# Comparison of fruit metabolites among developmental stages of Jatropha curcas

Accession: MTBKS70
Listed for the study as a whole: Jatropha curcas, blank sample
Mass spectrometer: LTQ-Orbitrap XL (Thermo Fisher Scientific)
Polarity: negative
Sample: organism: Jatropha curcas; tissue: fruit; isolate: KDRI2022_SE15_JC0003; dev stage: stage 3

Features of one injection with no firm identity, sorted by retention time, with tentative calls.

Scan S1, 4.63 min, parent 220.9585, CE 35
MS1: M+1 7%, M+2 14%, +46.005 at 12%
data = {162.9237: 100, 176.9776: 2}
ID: Best ion formula, uncertain: C8H5Cl2O3-. What was isolated is the M+2 isotope of that ion.

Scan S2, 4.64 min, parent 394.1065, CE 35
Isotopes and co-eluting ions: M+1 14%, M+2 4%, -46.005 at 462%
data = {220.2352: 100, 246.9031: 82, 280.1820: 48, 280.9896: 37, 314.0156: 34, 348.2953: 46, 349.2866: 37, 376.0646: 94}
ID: Best ion formula, uncertain: C17H20N3O6S-. Another ion of the same compound would help confirm this. Much of the strong signal is not assigned to this ion.

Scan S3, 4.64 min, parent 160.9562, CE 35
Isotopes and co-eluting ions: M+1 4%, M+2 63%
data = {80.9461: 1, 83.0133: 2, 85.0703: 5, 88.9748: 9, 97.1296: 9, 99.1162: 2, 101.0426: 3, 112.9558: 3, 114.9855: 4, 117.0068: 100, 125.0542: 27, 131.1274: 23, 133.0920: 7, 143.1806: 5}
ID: Best ion formula, uncertain: C6H3Cl2O-. Possibly formed in the source. Much of the strong signal is not assigned to this ion.

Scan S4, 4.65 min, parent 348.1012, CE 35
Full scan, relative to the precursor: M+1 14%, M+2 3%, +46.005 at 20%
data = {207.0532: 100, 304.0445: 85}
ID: Tentatively Ampicillin, CC1(C)SC2C(NC(=O)C(N)c3ccccc3)C(=O)N2C1C(=O)O or a related isomer (C16H19N3O4S, [M-H]-). A better scan would help confirm this.
Ranked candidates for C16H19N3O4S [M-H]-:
- Ampicillin, CC1(C)SC2C(NC(=O)C(N)c3ccccc3)C(=O)N2C1C(=O)O (0.56)
- CC1(C)SC2CN(NC(=O)Cc3ccccc3)C(=O)N2C1C(=O)O (0.06)
- Penicillin T, CC1(C)SC2C(NC(=O)Cc3ccc(N)cc3)C(=O)N2C1C(=O)O (0.06)
- cephradine, CC1=C(C(=O)O)N2C(=O)C(NC(=O)C(N)C3=CCC=CC3)C2SC1 (0.04)
- none of these (0.28)

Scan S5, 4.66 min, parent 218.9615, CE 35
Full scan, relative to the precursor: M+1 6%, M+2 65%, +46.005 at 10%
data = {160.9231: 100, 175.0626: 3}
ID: Best ion formula, uncertain: C8H5Cl2O3-. A better scan would help confirm this. Much of the strong signal is not assigned to this ion.

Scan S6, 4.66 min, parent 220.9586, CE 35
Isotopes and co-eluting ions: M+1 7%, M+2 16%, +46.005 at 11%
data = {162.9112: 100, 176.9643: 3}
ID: Best ion formula, uncertain: C8H5Cl2O3-. What was isolated is the M+2 isotope of that ion.

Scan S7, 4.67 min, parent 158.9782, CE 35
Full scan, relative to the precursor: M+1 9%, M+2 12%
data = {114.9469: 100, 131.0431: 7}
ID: Reads as inorganic or metal-containing ion. A better scan would help confirm this.

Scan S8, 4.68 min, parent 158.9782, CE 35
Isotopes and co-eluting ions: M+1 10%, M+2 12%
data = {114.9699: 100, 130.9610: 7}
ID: Reads as inorganic or metal-containing ion. A better scan would help confirm this.

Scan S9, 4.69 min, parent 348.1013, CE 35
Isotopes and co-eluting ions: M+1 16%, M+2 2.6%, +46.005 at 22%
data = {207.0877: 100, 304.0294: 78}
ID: Best ion formula, uncertain: C16H18N3O4S-. A better scan would help confirm this. Much of the strong signal is not assigned to this ion.

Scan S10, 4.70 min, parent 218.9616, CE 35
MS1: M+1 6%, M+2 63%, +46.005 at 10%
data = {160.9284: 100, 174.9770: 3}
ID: The ion is C8H5Cl2O3-. A better scan would help confirm this. Much of the strong signal is not assigned to this ion.

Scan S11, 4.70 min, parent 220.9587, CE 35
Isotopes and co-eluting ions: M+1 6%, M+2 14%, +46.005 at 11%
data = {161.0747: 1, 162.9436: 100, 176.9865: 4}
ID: The ion is C8H5Cl2O3-. What was isolated is the M+2 isotope of that ion.

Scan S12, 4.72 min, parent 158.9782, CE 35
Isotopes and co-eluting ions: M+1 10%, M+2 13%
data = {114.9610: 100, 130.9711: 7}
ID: Reads as inorganic or metal-containing ion. A better scan would help confirm this.

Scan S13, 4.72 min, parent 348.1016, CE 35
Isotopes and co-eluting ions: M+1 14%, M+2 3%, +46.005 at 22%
data = {207.0499: (100, "C11H11O2S- loss of C5H7N3O2"), 304.1276: (82, "C15H18N3O4- loss of CS")}
ID: [M-H]- of C16H19N3O4S; probably Ampicillin, CC1(C)SC2C(NC(=O)C(N)c3ccccc3)C(=O)N2C1C(=O)O or a near isomer. A better scan would help confirm this.
Ranked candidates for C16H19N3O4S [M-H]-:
- Ampicillin, CC1(C)SC2C(NC(=O)C(N)c3ccccc3)C(=O)N2C1C(=O)O (0.16)
- none of these (0.84)

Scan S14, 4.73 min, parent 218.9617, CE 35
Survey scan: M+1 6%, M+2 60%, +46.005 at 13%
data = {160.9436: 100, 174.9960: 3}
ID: Best ion formula, uncertain: C8H5Cl2O3-. A better scan would help confirm this. Much of the strong signal is not assigned to this ion.

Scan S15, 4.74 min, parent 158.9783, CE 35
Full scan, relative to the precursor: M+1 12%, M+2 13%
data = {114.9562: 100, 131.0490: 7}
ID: Reads as inorganic or metal-containing ion. A better scan would help confirm this.

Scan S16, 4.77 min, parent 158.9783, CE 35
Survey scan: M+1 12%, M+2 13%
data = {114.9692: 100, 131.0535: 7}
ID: Reads as inorganic or metal-containing ion.

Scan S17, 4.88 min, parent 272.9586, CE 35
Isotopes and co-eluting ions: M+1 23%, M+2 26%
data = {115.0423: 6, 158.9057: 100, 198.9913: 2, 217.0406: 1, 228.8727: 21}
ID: Reads as inorganic or metal-containing ion.

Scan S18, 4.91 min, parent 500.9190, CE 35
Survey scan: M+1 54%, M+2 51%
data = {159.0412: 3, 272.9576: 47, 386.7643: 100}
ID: Reads as inorganic or metal-containing ion. A better scan would help confirm this.

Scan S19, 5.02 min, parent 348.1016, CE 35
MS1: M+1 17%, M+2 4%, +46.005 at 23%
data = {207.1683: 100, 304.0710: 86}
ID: Best ion formula, uncertain: C16H18N3O4S-. A better scan would help confirm this. Much of the strong signal is not assigned to this ion.

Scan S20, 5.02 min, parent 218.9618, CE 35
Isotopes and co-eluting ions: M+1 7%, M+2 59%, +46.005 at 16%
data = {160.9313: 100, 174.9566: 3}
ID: The ion is C8H5Cl2O3-. A better scan would help confirm this. Much of the strong signal is not assigned to this ion.

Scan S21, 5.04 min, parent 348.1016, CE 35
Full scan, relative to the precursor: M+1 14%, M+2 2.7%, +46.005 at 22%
data = {207.0591: (100, "C10H11N2OS- loss of C6H7NO3"), 304.0123: 85}
ID: Tentatively Ampicillin, CC1(C)SC2C(NC(=O)C(N)c3ccccc3)C(=O)N2C1C(=O)O or a related isomer (C16H19N3O4S, [M-H]-).
Ranked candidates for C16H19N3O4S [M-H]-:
- Ampicillin, CC1(C)SC2C(NC(=O)C(N)c3ccccc3)C(=O)N2C1C(=O)O (0.32)
- none of these (0.68)

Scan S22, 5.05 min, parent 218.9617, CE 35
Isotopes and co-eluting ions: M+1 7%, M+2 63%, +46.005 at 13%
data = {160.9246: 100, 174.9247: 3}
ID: Best ion formula, uncertain: C8H5Cl2O3-. A better scan would help confirm this. Much of the strong signal is not assigned to this ion.

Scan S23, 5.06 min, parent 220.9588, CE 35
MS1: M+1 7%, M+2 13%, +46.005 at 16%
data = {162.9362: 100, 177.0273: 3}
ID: [M-H]- of C8H6Cl2O3; best candidate, uncertain: 2,4-Dichlorophenoxyacetic acid, O=C(O)COc1ccc(Cl)cc1Cl. What was isolated is the M+2 isotope of that ion.

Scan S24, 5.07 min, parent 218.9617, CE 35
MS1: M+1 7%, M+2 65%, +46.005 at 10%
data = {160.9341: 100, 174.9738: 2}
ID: Best ion formula, uncertain: C8H5Cl2O3-. Much of the strong signal is not assigned to this ion.

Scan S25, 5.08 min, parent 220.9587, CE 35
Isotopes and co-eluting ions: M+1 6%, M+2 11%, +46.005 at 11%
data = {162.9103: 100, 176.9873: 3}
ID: Best ion formula, uncertain: C8H5Cl2O3-. What was isolated is the M+2 isotope of that ion.
